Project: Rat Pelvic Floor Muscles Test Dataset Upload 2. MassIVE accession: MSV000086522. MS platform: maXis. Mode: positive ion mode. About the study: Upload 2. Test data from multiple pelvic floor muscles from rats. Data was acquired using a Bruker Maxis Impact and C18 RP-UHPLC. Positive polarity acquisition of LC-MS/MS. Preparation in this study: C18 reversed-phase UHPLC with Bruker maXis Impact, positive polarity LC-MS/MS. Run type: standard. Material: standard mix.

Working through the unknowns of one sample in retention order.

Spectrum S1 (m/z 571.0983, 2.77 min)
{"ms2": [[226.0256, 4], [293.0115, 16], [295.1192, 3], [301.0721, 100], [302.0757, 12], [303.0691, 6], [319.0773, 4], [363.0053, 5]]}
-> Candidate ion formulas, none certain: C22H23N2O16+ 0.14. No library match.

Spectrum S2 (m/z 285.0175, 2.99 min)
{"ms2": [[92.0482, 22, "C6H6N+ (*c1ccc(N)cc1)"], [96.0403, 5], [108.0431, 100, "C6H6NO+"], [130.0121, 8], [156.0097, 82, "C6H6NO2S+ (*S(=O)(=O)c1ccc(N)cc1)"], [157.0084, 6]]}
-> Likely Sulfachloropyridazine, Nc1ccc(S(=O)(=O)Nc2ccc(Cl)nn2)cc1 (C10H9ClN4O2S, [M+H]+). (p = 0.83).
Structure candidates for C10H9ClN4O2S [M+H]+, most likely first: Sulfachloropyridazine, Nc1ccc(S(=O)(=O)Nc2ccc(Cl)nn2)cc1 (0.83) | Sulfaclozine, Nc1ccc(S(=O)(=O)Nc2cncc(Cl)n2)cc1 (0.05) | something else (0.12)

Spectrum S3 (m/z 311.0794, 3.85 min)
{"ms2": [[92.0494, 10, "C6H6N+ (*c1ccc(N)cc1)"], [108.0434, 36, "C6H6NO+"], [154.0598, 12, "C6H8N3O2+ (*Nc1cc(OC)nc(OC)n1)"], [155.0674, 8], [156.0096, 42, "C6H6NO2S+ (*S(=O)(=O)c1ccc(N)cc1)"], [156.0753, 100, "C6H10N3O2+ (*Nc1cc(OC)nc(OC)n1)"], [173.0552, 7], [218.0212, 9, "C6H8N3O4S+ (*S(=O)(=O)Nc1cc(OC)nc(OC)n1)"], [245.1029, 12], [311.0794, 21, "precursor"]]}
-> Likely Sulfadimethoxine, COc1cc(NS(=O)(=O)c2ccc(N)cc2)nc(OC)n1 (C12H14N4O4S, [M+H]+). Class: Benzene and substituted derivatives. (p = 0.79).
Structure candidates for C12H14N4O4S [M+H]+, most likely first: Sulfadimethoxine, COc1cc(NS(=O)(=O)c2ccc(N)cc2)nc(OC)n1 (0.79) | sulphamoprine, COc1cc(OC)nc(NS(=O)(=O)c2ccc(N)cc2)n1 (0.09) | Sulfadoxine, COc1ncnc(NS(=O)(=O)c2ccc(N)cc2)c1OC (0.05) | something else (0.07)

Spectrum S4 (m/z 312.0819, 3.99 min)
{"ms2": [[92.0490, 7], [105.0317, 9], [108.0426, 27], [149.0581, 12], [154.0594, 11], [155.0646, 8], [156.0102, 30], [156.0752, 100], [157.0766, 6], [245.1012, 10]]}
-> Fragments with one fitting formula: 154.0594 C6H8N3O2+, 92.0490 C6H6N+. No formula scored well. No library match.

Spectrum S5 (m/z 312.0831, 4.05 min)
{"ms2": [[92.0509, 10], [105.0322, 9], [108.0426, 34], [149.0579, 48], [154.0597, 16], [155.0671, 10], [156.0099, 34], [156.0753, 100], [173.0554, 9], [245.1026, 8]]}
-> Candidate ion formulas, none certain: C9H18N3O7S+ 0.08. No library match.

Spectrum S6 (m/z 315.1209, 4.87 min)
{"ms2": [[105.0332, 25, "C7H5O+"], [149.0580, 100, "C9H9O2+"], [150.0598, 11], [158.1530, 6], [169.0824, 5], [239.1288, 5]]}
-> [M+H]+ of C18H18O5; probably Diethylene glycol dibenzoate, O=C(OCCOCCOC(=O)c1ccccc1)c1ccccc1 or a near isomer. (p = 0.89).
Structure candidates for C18H18O5 [M+H]+, most likely first: Diethylene glycol dibenzoate, O=C(OCCOCCOC(=O)c1ccccc1)c1ccccc1 (0.42) | something else (0.58)

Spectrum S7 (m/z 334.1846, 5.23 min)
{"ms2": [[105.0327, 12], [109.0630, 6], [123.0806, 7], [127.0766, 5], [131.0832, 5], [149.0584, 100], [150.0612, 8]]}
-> Candidate ion formulas, none certain: C15H28NO7+ 0.11. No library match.

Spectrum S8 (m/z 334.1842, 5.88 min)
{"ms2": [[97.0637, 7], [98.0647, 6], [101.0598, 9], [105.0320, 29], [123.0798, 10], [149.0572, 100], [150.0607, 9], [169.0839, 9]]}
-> Fragments with one fitting formula: 123.0798 C8H11O+. No formula scored well. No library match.

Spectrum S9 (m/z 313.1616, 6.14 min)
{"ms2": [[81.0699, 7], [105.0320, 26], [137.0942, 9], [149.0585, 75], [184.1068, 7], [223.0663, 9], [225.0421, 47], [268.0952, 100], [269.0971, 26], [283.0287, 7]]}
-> Likely siloxane background ion. A better scan would help confirm this. (p = 0.93)

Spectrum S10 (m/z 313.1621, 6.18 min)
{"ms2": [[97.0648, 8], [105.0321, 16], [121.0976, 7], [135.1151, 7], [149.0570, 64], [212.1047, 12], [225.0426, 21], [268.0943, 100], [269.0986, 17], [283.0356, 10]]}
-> Tentative composition C16H25O6+. The call may need more than this one scan.

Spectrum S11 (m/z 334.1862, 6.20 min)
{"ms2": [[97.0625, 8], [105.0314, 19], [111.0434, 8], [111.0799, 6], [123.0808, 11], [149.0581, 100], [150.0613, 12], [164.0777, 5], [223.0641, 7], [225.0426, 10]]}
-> Fragments with one fitting formula: 111.0799 C7H11O+, 111.0434 C6H7O2+. No formula scored well. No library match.

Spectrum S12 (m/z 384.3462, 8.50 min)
{"ms2": [[97.1003, 39, "C7H13+"], [111.1154, 22, "C8H15+"], [114.0888, 23], [121.1003, 35, "C9H13+"], [128.1059, 23, "C7H14NO+"], [135.1146, 30, "C10H15+"], [303.3021, 28, "C22H39+ (CH7NO3 lost)"], [321.3138, 36], [338.3395, 100, "C22H44NO+ (CH2O2 lost)"], [339.3440, 25]]}
-> Ion formula C23H46NO3+; adduct and structure open. A better scan would help confirm this. (p = 0.92)

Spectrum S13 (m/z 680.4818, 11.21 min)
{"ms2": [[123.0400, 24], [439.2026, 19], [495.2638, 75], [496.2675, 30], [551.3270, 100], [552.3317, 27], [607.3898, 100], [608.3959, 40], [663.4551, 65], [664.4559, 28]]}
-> Neutral losses: NH3 to 663.4551. No formula scored well. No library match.

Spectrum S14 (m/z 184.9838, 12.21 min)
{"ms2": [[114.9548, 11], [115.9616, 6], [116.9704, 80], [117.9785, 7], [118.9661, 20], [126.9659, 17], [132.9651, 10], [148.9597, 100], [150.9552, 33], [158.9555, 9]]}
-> Likely inorganic or metal-containing ion. (p = 0.80)
